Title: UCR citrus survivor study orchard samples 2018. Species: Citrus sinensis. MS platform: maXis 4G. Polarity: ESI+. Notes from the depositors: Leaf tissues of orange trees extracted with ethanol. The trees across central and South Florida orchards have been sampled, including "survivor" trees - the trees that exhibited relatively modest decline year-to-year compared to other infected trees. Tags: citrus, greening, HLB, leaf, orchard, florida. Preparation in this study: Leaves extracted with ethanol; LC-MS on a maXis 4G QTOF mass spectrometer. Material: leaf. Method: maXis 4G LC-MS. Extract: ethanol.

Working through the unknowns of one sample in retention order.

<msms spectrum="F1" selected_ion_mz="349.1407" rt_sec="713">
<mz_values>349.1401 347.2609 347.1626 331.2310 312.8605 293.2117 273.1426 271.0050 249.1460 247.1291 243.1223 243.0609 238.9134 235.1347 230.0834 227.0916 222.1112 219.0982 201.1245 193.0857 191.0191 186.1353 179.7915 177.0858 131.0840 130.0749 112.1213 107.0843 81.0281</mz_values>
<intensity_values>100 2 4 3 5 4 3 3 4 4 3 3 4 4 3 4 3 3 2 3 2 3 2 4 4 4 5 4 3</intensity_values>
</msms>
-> Tentative composition C20H22NaO4+. Another ion of the same compound would help confirm this.

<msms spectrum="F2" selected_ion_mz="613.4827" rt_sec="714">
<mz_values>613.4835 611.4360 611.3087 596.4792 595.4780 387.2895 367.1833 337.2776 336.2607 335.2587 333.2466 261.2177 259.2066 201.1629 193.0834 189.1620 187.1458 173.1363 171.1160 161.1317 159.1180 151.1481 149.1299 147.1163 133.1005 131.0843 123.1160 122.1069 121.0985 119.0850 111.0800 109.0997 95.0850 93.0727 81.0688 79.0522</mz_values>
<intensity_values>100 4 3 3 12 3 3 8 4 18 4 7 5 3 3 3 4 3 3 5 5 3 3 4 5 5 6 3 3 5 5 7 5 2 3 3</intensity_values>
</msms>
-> Fragments with one fitting formula: 171.1160 C13H15+, 161.1317 C12H17+, 151.1481 C11H19+, 147.1163 C11H15+, 133.1005 C10H13+, 131.0843 C10H11+, 123.1160 C9H15+, 119.0850 C9H11+, 111.0800 C7H11O+, 95.0850 C7H11+, 81.0688 C6H9+.

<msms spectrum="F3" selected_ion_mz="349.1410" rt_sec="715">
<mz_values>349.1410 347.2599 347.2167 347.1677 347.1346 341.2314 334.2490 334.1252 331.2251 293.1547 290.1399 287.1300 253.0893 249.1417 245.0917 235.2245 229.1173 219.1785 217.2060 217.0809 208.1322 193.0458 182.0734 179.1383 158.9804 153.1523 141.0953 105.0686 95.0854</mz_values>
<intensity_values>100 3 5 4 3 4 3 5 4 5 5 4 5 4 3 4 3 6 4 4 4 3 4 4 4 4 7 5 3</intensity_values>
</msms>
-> Ion formula C20H22NaO4+; adduct and structure open. Another ion of the same compound would help confirm this.

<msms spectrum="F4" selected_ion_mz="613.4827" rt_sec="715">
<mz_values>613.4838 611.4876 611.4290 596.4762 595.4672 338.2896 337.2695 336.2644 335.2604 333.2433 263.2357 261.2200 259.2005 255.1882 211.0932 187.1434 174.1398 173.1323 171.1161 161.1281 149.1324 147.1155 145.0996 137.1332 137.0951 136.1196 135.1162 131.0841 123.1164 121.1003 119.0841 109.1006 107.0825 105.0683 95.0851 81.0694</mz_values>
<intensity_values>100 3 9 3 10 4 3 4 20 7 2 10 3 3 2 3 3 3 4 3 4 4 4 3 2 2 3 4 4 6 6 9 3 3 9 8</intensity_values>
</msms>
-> Fragments with one fitting formula: 173.1323 C13H17+, 171.1161 C13H15+, 161.1281 C7H17N2O2+, 149.1324 C11H17+, 147.1155 C11H15+, 135.1162 C10H15+, 123.1164 C9H15+, 121.1003 C9H13+, 109.1006 C8H13+, 95.0851 C7H11+, 81.0694 C6H9+.

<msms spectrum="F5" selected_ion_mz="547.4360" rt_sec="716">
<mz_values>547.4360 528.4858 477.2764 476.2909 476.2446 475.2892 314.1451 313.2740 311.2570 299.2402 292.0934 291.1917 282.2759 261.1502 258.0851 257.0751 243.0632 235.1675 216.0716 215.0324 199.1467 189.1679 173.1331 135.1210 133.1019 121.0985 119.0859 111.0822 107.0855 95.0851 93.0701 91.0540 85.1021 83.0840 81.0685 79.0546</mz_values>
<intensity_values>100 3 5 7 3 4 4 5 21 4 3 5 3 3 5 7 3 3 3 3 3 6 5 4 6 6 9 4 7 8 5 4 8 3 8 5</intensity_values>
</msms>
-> Tentative composition C34H59O5+. This scan alone may not settle the call.

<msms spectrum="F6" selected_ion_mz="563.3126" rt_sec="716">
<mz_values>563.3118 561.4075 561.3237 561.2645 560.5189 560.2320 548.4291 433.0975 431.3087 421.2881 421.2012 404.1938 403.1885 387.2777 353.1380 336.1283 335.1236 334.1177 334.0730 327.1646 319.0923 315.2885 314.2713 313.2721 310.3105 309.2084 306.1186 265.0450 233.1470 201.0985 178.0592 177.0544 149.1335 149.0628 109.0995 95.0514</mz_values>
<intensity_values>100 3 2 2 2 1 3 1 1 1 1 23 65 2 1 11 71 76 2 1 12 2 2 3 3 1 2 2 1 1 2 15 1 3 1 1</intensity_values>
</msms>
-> Tentative formulas, best first: C30H47N2O6S+ (score 0.12, explains 82%).

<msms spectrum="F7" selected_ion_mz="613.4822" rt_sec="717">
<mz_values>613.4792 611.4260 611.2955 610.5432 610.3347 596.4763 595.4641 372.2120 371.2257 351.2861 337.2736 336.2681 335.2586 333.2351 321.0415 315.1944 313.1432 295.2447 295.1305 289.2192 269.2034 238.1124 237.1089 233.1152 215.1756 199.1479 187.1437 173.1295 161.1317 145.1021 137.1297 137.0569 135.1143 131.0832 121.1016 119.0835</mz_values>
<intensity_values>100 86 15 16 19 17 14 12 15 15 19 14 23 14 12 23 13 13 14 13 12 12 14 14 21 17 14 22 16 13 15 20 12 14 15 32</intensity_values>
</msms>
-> Tentative composition C39H65O5+. Some main peaks are unassigned, so the spectrum may be mixed.

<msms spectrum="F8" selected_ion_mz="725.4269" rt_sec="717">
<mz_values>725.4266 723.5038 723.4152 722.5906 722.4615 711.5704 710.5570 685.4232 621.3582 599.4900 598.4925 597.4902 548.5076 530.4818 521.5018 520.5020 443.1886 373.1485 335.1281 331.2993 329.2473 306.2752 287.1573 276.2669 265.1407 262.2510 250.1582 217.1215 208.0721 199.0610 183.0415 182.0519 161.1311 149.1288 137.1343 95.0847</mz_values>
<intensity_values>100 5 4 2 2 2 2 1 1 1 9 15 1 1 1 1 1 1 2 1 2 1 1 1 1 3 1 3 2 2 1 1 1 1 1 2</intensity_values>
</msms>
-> Tentative composition C42H61O10+. This scan alone may not settle the call.

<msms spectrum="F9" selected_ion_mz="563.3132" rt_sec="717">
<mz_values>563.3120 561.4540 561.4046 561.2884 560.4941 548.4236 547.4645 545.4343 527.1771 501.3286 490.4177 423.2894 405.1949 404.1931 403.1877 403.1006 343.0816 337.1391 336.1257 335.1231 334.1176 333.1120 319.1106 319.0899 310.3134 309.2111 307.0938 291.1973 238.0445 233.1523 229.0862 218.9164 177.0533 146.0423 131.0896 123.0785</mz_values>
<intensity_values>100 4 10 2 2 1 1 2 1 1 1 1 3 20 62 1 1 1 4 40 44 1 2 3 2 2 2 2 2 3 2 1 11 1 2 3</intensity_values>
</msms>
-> Tentative formulas, best first: C30H47N2O6S+ (score 0.28, explains 77%).

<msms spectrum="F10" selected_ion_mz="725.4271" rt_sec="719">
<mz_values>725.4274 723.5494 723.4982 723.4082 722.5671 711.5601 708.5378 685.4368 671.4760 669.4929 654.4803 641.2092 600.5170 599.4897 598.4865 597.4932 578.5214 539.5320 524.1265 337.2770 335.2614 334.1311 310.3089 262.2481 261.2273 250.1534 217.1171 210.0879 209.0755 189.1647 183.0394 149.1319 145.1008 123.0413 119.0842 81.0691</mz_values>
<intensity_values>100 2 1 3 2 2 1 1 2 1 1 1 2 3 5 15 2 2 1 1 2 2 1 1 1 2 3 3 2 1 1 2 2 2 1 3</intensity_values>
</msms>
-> Fragments with one fitting formula: 149.1319 C11H17+, 145.1008 C11H13+, 119.0842 C9H11+, 81.0691 C6H9+.

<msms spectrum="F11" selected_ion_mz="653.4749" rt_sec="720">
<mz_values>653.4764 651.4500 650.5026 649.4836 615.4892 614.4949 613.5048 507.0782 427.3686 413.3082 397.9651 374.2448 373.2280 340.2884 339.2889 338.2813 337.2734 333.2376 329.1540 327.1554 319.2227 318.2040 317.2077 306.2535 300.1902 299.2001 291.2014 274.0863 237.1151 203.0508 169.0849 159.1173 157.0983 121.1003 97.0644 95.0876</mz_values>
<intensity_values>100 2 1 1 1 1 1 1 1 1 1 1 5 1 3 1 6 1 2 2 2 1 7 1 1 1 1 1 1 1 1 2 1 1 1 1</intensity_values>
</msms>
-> Fragments with one fitting formula: 121.1003 C9H13+, 97.0644 C6H9O+.

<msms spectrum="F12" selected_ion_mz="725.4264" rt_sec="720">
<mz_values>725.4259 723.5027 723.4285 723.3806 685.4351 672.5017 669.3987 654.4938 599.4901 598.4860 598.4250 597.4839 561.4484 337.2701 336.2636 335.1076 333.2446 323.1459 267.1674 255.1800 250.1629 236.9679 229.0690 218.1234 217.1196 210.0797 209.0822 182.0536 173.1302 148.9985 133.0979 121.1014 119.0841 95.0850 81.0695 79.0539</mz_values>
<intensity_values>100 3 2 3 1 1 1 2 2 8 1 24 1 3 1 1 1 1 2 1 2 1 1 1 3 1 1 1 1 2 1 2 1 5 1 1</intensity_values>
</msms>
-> Tentative composition C42H61O10+. This scan alone may not settle the call.

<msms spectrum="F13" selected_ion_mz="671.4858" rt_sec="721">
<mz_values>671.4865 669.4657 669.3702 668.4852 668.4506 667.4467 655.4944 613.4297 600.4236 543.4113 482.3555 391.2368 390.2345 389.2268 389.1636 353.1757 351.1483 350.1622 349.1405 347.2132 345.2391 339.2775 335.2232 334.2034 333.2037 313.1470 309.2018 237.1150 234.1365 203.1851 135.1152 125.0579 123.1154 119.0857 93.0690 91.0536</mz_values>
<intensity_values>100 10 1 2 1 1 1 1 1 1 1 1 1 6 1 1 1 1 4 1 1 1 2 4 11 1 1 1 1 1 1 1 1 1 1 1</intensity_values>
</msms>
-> Fragments with one fitting formula: 119.0857 C9H11+, 93.0690 C7H9+, 91.0536 C7H7+.

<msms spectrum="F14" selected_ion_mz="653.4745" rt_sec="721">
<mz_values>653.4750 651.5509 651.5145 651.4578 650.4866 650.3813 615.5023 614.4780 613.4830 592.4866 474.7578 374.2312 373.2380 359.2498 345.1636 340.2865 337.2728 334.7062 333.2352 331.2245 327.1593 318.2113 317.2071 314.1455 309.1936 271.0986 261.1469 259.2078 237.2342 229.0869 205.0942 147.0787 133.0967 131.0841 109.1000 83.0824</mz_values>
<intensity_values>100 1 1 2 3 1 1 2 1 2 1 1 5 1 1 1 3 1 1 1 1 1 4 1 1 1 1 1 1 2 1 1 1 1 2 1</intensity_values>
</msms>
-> Fragments with one fitting formula: 133.0967 C5H13N2O2+, 109.1000 C8H13+.

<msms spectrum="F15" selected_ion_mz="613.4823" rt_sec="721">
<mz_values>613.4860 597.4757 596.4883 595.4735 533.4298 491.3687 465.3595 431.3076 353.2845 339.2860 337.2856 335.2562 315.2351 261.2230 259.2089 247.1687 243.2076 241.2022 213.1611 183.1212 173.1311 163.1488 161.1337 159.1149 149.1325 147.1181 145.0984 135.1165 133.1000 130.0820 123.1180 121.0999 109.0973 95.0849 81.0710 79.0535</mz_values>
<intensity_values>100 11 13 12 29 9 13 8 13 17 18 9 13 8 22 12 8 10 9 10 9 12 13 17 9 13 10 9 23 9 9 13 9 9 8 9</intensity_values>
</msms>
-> Fragments with one fitting formula: 173.1311 C13H17+, 149.1325 C11H17+, 135.1165 C10H15+, 133.1000 C10H13+, 121.0999 C9H13+, 95.0849 C7H11+, 79.0535 C6H7+.
